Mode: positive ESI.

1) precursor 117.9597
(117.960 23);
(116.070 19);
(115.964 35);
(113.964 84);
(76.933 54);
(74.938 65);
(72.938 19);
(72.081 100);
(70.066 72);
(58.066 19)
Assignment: Losses from the precursor: CH3NO to 72.938. Retention time: 5.9 min.

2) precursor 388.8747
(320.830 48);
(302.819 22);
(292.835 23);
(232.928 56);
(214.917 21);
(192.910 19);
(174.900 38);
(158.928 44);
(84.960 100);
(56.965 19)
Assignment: Likely inorganic or metal-containing ion. (p = 0.65). Retention time: 5.9 min.

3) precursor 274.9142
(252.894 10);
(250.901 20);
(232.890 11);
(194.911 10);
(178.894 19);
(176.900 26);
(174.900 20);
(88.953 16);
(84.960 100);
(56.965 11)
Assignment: Likely inorganic or metal-containing ion. (p = 0.65). Retention time: 5.9 min.

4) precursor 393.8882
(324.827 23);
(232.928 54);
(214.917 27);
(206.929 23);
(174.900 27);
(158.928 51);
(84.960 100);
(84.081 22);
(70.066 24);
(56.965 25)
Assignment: Likely inorganic or metal-containing ion. (p = 0.65). Retention time: 5.9 min.

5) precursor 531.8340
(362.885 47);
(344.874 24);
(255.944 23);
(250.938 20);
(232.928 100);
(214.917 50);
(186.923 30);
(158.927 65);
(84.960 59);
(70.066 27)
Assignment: Likely inorganic or metal-containing ion. (p = 0.65). Retention time: 5.9 min.

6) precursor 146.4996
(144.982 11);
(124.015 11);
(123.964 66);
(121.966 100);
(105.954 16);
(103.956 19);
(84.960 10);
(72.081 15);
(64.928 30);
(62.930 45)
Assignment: No annotation. Retention time: 6.0 min.

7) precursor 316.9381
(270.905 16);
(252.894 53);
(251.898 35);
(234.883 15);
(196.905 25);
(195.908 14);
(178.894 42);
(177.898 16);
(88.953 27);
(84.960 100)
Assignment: Likely inorganic or metal-containing ion. (p = 0.80). Retention time: 6.0 min.

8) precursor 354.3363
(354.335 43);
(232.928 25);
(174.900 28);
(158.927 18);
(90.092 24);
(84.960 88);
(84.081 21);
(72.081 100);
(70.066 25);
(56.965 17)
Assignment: C22H44NO2+; most likely C22H43NO2 as [M+H]+. No structure assigned. Retention time: 6.0 min.

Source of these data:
Mass spectrometer: Q Exactive Plus
Preparation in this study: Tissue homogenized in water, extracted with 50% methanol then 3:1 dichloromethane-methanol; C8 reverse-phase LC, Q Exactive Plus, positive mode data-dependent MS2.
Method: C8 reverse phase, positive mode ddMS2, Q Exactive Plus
Run type: standard
Title: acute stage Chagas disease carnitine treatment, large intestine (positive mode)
